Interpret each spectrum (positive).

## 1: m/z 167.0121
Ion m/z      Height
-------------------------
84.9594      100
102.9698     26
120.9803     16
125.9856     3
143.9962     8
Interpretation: Likely inorganic or metal-containing ion. (p = 0.80). tR 6.4 min.

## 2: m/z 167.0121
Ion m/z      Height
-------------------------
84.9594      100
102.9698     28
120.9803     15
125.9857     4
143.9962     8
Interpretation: Likely inorganic or metal-containing ion. (p = 0.80). tR 6.5 min.

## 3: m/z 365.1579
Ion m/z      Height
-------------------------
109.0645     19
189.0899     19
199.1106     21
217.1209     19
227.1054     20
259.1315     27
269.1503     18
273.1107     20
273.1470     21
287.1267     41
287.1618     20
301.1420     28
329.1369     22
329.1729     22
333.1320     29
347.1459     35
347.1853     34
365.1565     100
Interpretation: Likely formula C19H24O7 ([M+H]+, ion C19H25O7+). (p = 0.86). tR 6.5 min.
Annotated peaks: m/z 365.1565 C19H25O7+ precursor; m/z 333.1320 C18H21O6+ loss of CH4O; m/z 329.1369 C19H21O5+ loss of 2 H2O; m/z 301.1420 C18H21O4+ loss of CH2O2 + H2O; m/z 287.1267 C17H19O4+ loss of C2H6O3; m/z 273.1470 C17H21O3+ loss of C2H4O4; m/z 273.1107 C16H17O4+ loss of C3H8O3; m/z 259.1315 C16H19O3+; m/z 227.1054 C15H15O2+; m/z 217.1209 C14H17O2+; m/z 199.1106 C14H15O+; m/z 189.0899 C12H13O2+; m/z 109.0645 C7H9O+

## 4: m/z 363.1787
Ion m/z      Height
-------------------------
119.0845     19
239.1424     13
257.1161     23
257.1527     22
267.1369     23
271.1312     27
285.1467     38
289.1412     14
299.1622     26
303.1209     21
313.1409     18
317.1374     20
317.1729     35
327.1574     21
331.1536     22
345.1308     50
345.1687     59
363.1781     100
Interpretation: Likely formula C20H26O6 ([M+H]+, ion C20H27O6+). (p = 0.83). tR 6.6 min.
Annotated peaks: m/z 363.1781 C20H27O6+ precursor; m/z 345.1687 C20H25O5+ loss of H2O; m/z 331.1536 C19H23O5+ loss of CH4O; m/z 327.1574 C20H23O4+ loss of 2 H2O; m/z 317.1729 C19H25O4+ loss of CH2O2; m/z 317.1374 C18H21O5+ loss of C2H6O; m/z 303.1209 C17H19O5+ loss of C3H8O; m/z 299.1622 C19H23O3+ loss of CH2O2 + H2O; m/z 289.1412 C17H21O4+ loss of C3H6O2; m/z 285.1467 C18H21O3+ loss of C2H6O3; m/z 271.1312 C17H19O3+ loss of C3H8O3; m/z 267.1369 C18H19O2+ loss of C2H8O4; m/z 257.1527 C17H21O2+; m/z 257.1161 C16H17O3+; m/z 239.1424 C17H19O+; m/z 119.0845 C9H11+
Structure candidates for C20H26O6 [M+H]+, most likely first: C=C1CC23CC1CCC2C1(CCC(=O)O)OC(=O)C(C)C1C3C(=O)OC, p=0.06; gibberellin A34 methyl ester, C=C1CC23CC1CCC2C12CC(O)C(O)C(C)(C(=O)O1)C2C3C(=O)OC, p=0.05; none of these, p=0.89

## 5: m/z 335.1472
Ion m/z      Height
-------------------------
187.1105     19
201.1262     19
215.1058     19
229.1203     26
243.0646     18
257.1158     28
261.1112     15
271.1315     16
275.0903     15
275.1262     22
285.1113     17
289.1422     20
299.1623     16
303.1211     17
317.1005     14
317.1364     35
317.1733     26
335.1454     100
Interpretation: Losses from the precursor: H2O to 317.1364, CH4O to 303.1211, CH2O2 to 289.1422, C2H4O2 to 275.1262. tR 6.5 min.

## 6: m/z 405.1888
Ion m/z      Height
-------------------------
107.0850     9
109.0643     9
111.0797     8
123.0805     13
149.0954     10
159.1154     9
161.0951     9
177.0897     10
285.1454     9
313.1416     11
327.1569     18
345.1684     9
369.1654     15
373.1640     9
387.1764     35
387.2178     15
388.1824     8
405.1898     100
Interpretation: Likely formula C22H28O7 ([M+H]+, ion C22H29O7+). (p = 0.83). tR 6.9 min.
Annotated peaks: m/z 405.1898 C22H29O7+ precursor; m/z 373.1640 C21H25O6+ loss of CH4O; m/z 345.1684 C20H25O5+ loss of C2H4O2; m/z 327.1569 C20H23O4+ loss of C2H6O3; m/z 313.1416 C19H21O4+ loss of C3H8O3; m/z 177.0897 C11H13O2+; m/z 161.0951 C11H13O+; m/z 159.1154 C12H15+; m/z 149.0954 C10H13O+; m/z 123.0805 C8H11O+; m/z 111.0797 C7H11O+; m/z 109.0643 C7H9O+; m/z 107.0850 C8H11+
Structure candidates for C22H28O7 [M+H]+, most likely first: COC(=O)C1CC(OC)C(=O)C2C1(C)CCC1C(=O)OC(c3ccoc3)CC12C, p=0.08; COC1=CC(C)C2CC3OC(=O)CC4C(CO)=C(OC)C(=O)C(C2(C)C1=O)C34C, p=0.03; COC1=CC(C)C2CC3OC(=O)CC4(O)C(C)=C(OC)C(=O)C(C2(C)C1=O)C34C, p=0.03; none of these, p=0.86

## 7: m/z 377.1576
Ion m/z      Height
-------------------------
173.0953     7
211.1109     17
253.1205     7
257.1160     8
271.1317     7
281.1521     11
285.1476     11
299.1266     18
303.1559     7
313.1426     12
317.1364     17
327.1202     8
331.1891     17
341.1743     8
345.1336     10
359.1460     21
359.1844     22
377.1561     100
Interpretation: Likely formula C20H24O7 ([M+H]+, ion C20H25O7+). (p = 0.82). tR 6.4 min.
Annotated peaks: m/z 377.1561 C20H25O7+ precursor; m/z 327.1202 C19H19O5+ loss of CH6O2; m/z 317.1364 C18H21O5+ loss of C2H4O2; m/z 313.1426 C19H21O4+ loss of CH2O2 + H2O; m/z 299.1266 C18H19O4+ loss of C2H6O3; m/z 285.1476 C18H21O3+ loss of C2H4O4; m/z 281.1521 C19H21O2+ loss of CH4O5; m/z 271.1317 C17H19O3+; m/z 257.1160 C16H17O3+; m/z 253.1205 C17H17O2+; m/z 211.1109 C15H15O+; m/z 173.0953 C12H13O+
Structure candidates for C20H24O7 [M+H]+, most likely first: Ailanthone, C=C1C(O)C2(O)OCC34C(CC5C(C)=CC(=O)C(O)C5(C)C23)OC(=O)CC14, p=0.29; none of these, p=0.71

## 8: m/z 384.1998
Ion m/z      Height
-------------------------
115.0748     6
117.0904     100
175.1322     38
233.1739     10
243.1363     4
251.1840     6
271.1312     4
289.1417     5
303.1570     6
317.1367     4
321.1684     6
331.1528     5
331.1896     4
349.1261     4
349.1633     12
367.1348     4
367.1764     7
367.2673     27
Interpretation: Likely formula C19H26O7 ([M+NH4]+, ion C19H30NO7+). (p = 0.89). tR 6.2 min.
Annotated peaks: m/z 349.1633 C19H25O6+ loss of H2O + NH3; m/z 331.1528 C19H23O5+ loss of 2 H2O + NH3; m/z 321.1684 C18H25O5+ loss of CH5NO2; m/z 317.1367 C18H21O5+ loss of CH9NO2; m/z 303.1570 C18H23O4+ loss of CH7NO3; m/z 289.1417 C17H21O4+ loss of C2H9NO3; m/z 233.1739 C12H25O4+; m/z 175.1322 C9H19O3+; m/z 117.0904 C6H13O2+; m/z 115.0748 C6H11O2+

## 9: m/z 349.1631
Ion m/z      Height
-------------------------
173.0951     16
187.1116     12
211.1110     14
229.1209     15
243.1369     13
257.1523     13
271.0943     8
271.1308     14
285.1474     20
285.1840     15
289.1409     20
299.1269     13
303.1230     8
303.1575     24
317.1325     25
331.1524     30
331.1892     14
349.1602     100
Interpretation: Losses from the precursor: H2O to 331.1524, CH2O2 to 303.1575, CH2O2 + H2O to 285.1474, C6H10O5 to 187.1116. tR 6.9 min.

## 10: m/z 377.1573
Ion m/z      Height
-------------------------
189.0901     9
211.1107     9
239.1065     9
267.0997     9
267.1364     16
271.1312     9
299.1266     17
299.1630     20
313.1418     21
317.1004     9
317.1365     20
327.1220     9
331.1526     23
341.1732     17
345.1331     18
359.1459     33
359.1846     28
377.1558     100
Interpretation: Ion formula C20H25O7+; adduct and structure open. (p = 1.00). tR 6.3 min.
Annotated peaks: m/z 377.1558 C20H25O7+ precursor; m/z 345.1331 C19H21O6+ loss of CH4O; m/z 331.1526 C19H23O5+ loss of CH2O2; m/z 327.1220 C19H19O5+ loss of CH6O2; m/z 317.1365 C18H21O5+ loss of C2H4O2; m/z 317.1004 C17H17O6+ loss of C3H8O; m/z 313.1418 C19H21O4+ loss of CH2O2 + H2O; m/z 299.1630 C19H23O3+ loss of CH2O4; m/z 299.1266 C18H19O4+ loss of C2H6O3; m/z 271.1312 C17H19O3+; m/z 267.1364 C18H19O2+; m/z 267.0997 C17H15O3+; m/z 239.1065 C16H15O2+; m/z 211.1107 C15H15O+; m/z 189.0901 C12H13O2+
Structure candidates for C20H24O7 [M+H]+, most likely first: Ailanthone, C=C1C(O)C2(O)OCC34C(CC5C(C)=CC(=O)C(O)C5(C)C23)OC(=O)CC14, p=0.16; Diosbulbin A, COC(=O)C1CC(O)CC2C1C1CC3(OC(c4ccoc4)CC23C)C(=O)O1, p=0.04; COC(=O)C(C)C1OC(=O)C=C2C1=CC1OC(=O)C3(C)CC(O)CC2(C)C13, p=0.03; COC1=C(C)C2(O)CC(=O)OC3CC4CC=C(O)C(=O)C4(C)C(C1=O)C32C (in silico), p=0.03; none of these, p=0.74

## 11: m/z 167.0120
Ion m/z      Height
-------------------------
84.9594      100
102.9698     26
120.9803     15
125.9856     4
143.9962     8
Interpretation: Likely inorganic or metal-containing ion. (p = 0.80). tR 6.2 min.

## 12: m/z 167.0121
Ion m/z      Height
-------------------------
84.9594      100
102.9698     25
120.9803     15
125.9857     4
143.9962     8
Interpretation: Likely inorganic or metal-containing ion. (p = 0.80). tR 6.9 min.

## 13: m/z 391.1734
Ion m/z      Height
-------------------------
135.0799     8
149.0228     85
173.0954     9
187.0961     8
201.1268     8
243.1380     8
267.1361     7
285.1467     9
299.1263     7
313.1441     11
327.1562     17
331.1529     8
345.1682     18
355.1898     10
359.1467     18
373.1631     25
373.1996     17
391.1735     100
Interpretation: [M+H]+ of C21H26O7; best candidate, uncertain: Salvinorin B, COC(=O)C1CC(O)C(=O)C2C1(C)CCC1C(=O)OC(c3ccoc3)CC12C. (p = 0.67). tR 6.7 min.
Annotated peaks: m/z 391.1735 C21H27O7+ precursor; m/z 373.1631 C21H25O6+ loss of H2O; m/z 359.1467 C20H23O6+ loss of CH4O; m/z 345.1682 C20H25O5+ loss of CH2O2; m/z 331.1529 C19H23O5+ loss of C2H4O2; m/z 299.1263 C18H19O4+ loss of C3H8O3; m/z 285.1467 C18H21O3+; m/z 267.1361 C18H19O2+; m/z 243.1380 C16H19O2+; m/z 201.1268 C14H17O+; m/z 187.0961 C9H15O4+; m/z 173.0954 C12H13O+; m/z 149.0228 C8H5O3+; m/z 135.0799 C9H11O+
Structure candidates for C21H26O7 [M+H]+, most likely first: Salvinorin B, COC(=O)C1CC(O)C(=O)C2C1(C)CCC1C(=O)OC(c3ccoc3)CC12C, p=0.67; COC1=CCC2CC3OC(=O)CC4(O)C(C)=C(OC)C(=O)C(C2(C)C1=O)C34C (in silico), p=0.03; none of these, p=0.30

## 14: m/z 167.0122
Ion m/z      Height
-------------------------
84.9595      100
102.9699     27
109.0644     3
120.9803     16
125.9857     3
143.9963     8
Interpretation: Likely inorganic or metal-containing ion. (p = 0.80). tR 6.8 min.

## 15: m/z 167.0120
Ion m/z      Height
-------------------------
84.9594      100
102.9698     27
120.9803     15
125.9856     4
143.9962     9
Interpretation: Likely inorganic or metal-containing ion. (p = 0.80). tR 6.6 min.

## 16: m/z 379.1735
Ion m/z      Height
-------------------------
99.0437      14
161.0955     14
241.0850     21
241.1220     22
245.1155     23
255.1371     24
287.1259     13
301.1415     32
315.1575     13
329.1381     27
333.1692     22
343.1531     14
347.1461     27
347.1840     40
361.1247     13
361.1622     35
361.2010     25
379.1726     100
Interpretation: Ion formula C20H27O7+; adduct and structure open. (p = 1.00). tR 6.9 min.
Annotated peaks: m/z 379.1726 C20H27O7+ precursor; m/z 361.1622 C20H25O6+ loss of H2O; m/z 343.1531 C20H23O5+ loss of 2 H2O; m/z 333.1692 C19H25O5+ loss of CH2O2; m/z 329.1381 C19H21O5+ loss of CH6O2; m/z 315.1575 C19H23O4+ loss of CH2O2 + H2O; m/z 301.1415 C18H21O4+ loss of C2H6O3; m/z 287.1259 C17H19O4+ loss of C3H8O3; m/z 255.1371 C17H19O2+; m/z 245.1155 C15H17O3+; m/z 241.1220 C16H17O2+; m/z 161.0955 C11H13O+; m/z 99.0437 C5H7O2+

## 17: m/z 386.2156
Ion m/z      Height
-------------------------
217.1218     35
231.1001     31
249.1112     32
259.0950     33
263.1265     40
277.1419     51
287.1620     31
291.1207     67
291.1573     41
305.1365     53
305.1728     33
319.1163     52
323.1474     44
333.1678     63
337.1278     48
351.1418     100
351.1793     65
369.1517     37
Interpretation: Likely formula C19H28O7 ([M+NH4]+, ion C19H32NO7+). (p = 0.89). tR 6.3 min.
Annotated peaks: m/z 351.1793 C19H27O6+ loss of H2O + NH3; m/z 333.1678 C19H25O5+ loss of 2 H2O + NH3; m/z 323.1474 C17H23O6+ loss of C2H9NO; m/z 305.1728 C18H25O4+ loss of CH7NO3; m/z 305.1365 C17H21O5+ loss of C2H11NO2; m/z 291.1573 C17H23O4+ loss of C2H9NO3; m/z 291.1207 C16H19O5+ loss of C3H13NO2; m/z 287.1620 C18H23O3+ loss of CH9NO4; m/z 277.1419 C16H21O4+

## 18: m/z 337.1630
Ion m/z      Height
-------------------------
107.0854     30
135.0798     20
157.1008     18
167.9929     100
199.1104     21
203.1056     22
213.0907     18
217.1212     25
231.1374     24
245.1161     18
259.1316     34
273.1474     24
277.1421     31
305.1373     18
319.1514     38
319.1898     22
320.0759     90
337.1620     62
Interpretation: Ion formula probably C18H25O6+. (p = 0.82). tR 6.8 min.
Annotated peaks: m/z 337.1620 C18H25O6+ precursor; m/z 305.1373 C17H21O5+ loss of CH4O; m/z 277.1421 C16H21O4+ loss of C2H4O2; m/z 273.1474 C17H21O3+ loss of CH2O2 + H2O; m/z 259.1316 C16H19O3+ loss of C2H6O3; m/z 245.1161 C15H17O3+ loss of C3H8O3; m/z 231.1374 C15H19O2+; m/z 217.1212 C14H17O2+; m/z 203.1056 C13H15O2+; m/z 199.1104 C14H15O+; m/z 157.1008 C12H13+; m/z 135.0798 C9H11O+; m/z 107.0854 C8H11+
Structure candidates for C18H24O6 [M+H]+, most likely first: 6-acetoxy-2-methoxy-4-oxopseudoguai-11(13)-en-12,8-olide, C=C1C(=O)OC2CC(C)C3C(OC)CC(=O)C3(C)C(OC(C)=O)C12, p=0.19; none of these, p=0.81

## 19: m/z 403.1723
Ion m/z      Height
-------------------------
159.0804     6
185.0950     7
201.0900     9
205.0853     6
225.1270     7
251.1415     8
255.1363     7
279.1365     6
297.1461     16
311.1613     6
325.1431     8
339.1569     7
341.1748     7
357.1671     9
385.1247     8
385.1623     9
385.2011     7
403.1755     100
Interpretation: Ion formula probably C22H27O7+. (p = 0.81). tR 6.3 min.
Annotated peaks: m/z 403.1755 C22H27O7+ precursor; m/z 385.1623 C22H25O6+ loss of H2O; m/z 357.1671 C21H25O5+ loss of CH2O2; m/z 339.1569 C21H23O4+ loss of CH2O2 + H2O; m/z 325.1431 C20H21O4+ loss of C2H6O3; m/z 279.1365 C19H19O2+; m/z 255.1363 C17H19O2+; m/z 251.1415 C18H19O+; m/z 225.1270 C16H17O+; m/z 205.0853 C12H13O3+; m/z 201.0900 C13H13O2+; m/z 185.0950 C13H13O+; m/z 159.0804 C11H11O+

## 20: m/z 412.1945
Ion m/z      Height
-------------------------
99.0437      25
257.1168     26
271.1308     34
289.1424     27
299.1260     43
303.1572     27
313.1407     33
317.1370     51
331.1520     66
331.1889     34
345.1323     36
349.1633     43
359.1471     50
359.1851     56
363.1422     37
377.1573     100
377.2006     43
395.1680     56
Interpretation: Likely formula C20H26O8 ([M+NH4]+, ion C20H30NO8+). This scan alone may not settle the call. (p = 0.92). tR 6.1 min.
Annotated peaks: m/z 395.1680 C20H27O8+ loss of NH3; m/z 377.1573 C20H25O7+ loss of H2O + NH3; m/z 363.1422 C19H23O7+ loss of CH7NO; m/z 359.1471 C20H23O6+ loss of 2 H2O + NH3; m/z 349.1633 C19H25O6+ loss of CH5NO2; m/z 345.1323 C19H21O6+ loss of CH9NO2; m/z 331.1520 C19H23O5+ loss of CH7NO3; m/z 317.1370 C18H21O5+ loss of C2H9NO3; m/z 303.1572 C18H23O4+; m/z 299.1260 C18H19O4+; m/z 289.1424 C17H21O4+; m/z 271.1308 C17H19O3+; m/z 99.0437 C5H7O2+

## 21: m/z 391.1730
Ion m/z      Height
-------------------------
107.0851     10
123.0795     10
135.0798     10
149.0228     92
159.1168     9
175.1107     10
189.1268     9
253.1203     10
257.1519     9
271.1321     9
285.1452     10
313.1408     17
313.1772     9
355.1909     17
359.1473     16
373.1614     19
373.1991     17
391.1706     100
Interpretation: Losses from the precursor: CH4O to 359.1473. Small ions: 159.1168 C12H15+, 135.0798 C9H11O+, 123.0795 C8H11O+, 107.0851 C8H11+. tR 6.8 min.

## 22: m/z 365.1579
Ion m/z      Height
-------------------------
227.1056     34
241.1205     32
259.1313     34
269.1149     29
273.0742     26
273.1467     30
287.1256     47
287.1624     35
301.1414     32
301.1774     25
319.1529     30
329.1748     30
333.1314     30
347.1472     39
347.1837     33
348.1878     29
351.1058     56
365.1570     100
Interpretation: Likely formula C19H24O7 ([M+H]+, ion C19H25O7+). (p = 0.83). tR 6.4 min.
Annotated peaks: m/z 365.1570 C19H25O7+ precursor; m/z 347.1472 C19H23O6+ loss of H2O; m/z 333.1314 C18H21O6+ loss of CH4O; m/z 319.1529 C18H23O5+ loss of CH2O2; m/z 301.1414 C18H21O4+ loss of CH2O2 + H2O; m/z 287.1624 C18H23O3+ loss of CH2O4; m/z 287.1256 C17H19O4+ loss of C2H6O3; m/z 273.1467 C17H21O3+ loss of C2H4O4; m/z 259.1313 C16H19O3+; m/z 241.1205 C16H17O2+; m/z 227.1056 C15H15O2+
Structure candidates for C19H24O7 [M+H]+, most likely first: COC(=O)C1C2C(C)C(=O)OC2(CCC(=O)O)C2CCC3CC12CC3=O, p=0.15; COC(=O)C1C2C3(C)CC(O)C(O)C2(OC3=O)C2CCC3CC12CC3=O, p=0.13; Nagilactone B, CC(C)c1oc(=O)cc2c1C(O)C1OC(=O)C3(C)CC(O)C(O)C2(C)C13, p=0.06; COC(=O)C1=C(C2CC3(C(=O)O)OC(=O)C2(C)C3(C)C)CC2CCC1O2, p=0.03; CC(=O)OCC(=O)C1(O)CCC2C3CCC(=O)C(C=O)C3C(=O)CC21C, p=0.03; none of these, p=0.60

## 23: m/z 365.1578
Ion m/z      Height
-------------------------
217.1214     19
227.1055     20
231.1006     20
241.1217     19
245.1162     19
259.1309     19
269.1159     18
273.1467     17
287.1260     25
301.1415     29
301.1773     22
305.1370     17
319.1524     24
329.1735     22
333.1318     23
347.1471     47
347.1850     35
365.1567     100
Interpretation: Likely formula C19H24O7 ([M+H]+, ion C19H25O7+). (p = 0.88). tR 6.2 min.
Annotated peaks: m/z 365.1567 C19H25O7+ precursor; m/z 347.1471 C19H23O6+ loss of H2O; m/z 333.1318 C18H21O6+ loss of CH4O; m/z 319.1524 C18H23O5+ loss of CH2O2; m/z 305.1370 C17H21O5+ loss of C2H4O2; m/z 301.1415 C18H21O4+ loss of CH2O2 + H2O; m/z 287.1260 C17H19O4+ loss of C2H6O3; m/z 273.1467 C17H21O3+ loss of C2H4O4; m/z 269.1159 C17H17O3+ loss of C2H8O4; m/z 259.1309 C16H19O3+; m/z 245.1162 C15H17O3+; m/z 241.1217 C16H17O2+; m/z 231.1006 C14H15O3+; m/z 227.1055 C15H15O2+; m/z 217.1214 C14H17O2+

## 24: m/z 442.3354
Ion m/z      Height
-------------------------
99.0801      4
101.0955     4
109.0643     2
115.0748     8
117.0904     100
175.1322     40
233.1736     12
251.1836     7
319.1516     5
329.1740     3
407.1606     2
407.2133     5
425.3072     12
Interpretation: Likely PPG (7), CC(O)COC(C)COC(C)COC(C)COC(C)COC(C)COC(C)CO (C21H44O8, [M+NH4]+). Class: Organooxygen compounds. (p = 0.74). tR 7.0 min.
Annotated peaks: m/z 251.1836 C12H27O5+; m/z 233.1736 C12H25O4+; m/z 175.1322 C9H19O3+; m/z 117.0904 C6H13O2+; m/z 115.0748 C6H11O2+
Structure candidates for C21H44O8 [M+NH4]+, most likely first: PPG (7), CC(O)COC(C)COC(C)COC(C)COC(C)COC(C)COC(C)CO, p=0.74; CC(O)COCC(C)OCC(C)OCC(C)OCC(C)OCC(C)OCC(C)O, p=0.04; none of these, p=0.22

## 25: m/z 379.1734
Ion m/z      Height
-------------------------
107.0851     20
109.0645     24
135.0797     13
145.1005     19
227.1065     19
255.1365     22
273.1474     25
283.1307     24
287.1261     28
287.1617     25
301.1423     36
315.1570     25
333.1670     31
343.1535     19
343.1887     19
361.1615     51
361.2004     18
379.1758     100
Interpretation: Likely formula C20H26O7 ([M+H]+, ion C20H27O7+). (p = 0.71). tR 6.5 min.
Annotated peaks: m/z 379.1758 C20H27O7+ precursor; m/z 343.1535 C20H23O5+ loss of 2 H2O; m/z 315.1570 C19H23O4+ loss of CH2O2 + H2O; m/z 301.1423 C18H21O4+ loss of C2H6O3; m/z 287.1261 C17H19O4+ loss of C3H8O3; m/z 283.1307 C18H19O3+ loss of C2H8O4; m/z 273.1474 C17H21O3+; m/z 255.1365 C17H19O2+; m/z 227.1065 C15H15O2+; m/z 145.1005 C11H13+; m/z 135.0797 C9H11O+; m/z 109.0645 C7H9O+; m/z 107.0851 C8H11+
Structure candidates for C20H26O7 [M+H]+, most likely first: Chaparrinone, CC1=CC(=O)C(O)C2(C)C1CC1OC(=O)CC3C(C)C(O)C4(O)OCC13C42, p=0.19; COC(=O)CC1OC(=O)C=C2C3(C)CCCC(C)(C(C)=O)C3C(O)C3OC213, p=0.07; none of these, p=0.74

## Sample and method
Source given for the study: environmental samples
Acquired on: Q Exactive
This injection: method: C18 reverse phase, positive mode, Q Exactive; extract: solid phase extraction (PPL), methanol; material: soil dissolved organic matter; setting: Amazon rain-forest soil
Project: Soil DOM
Tags: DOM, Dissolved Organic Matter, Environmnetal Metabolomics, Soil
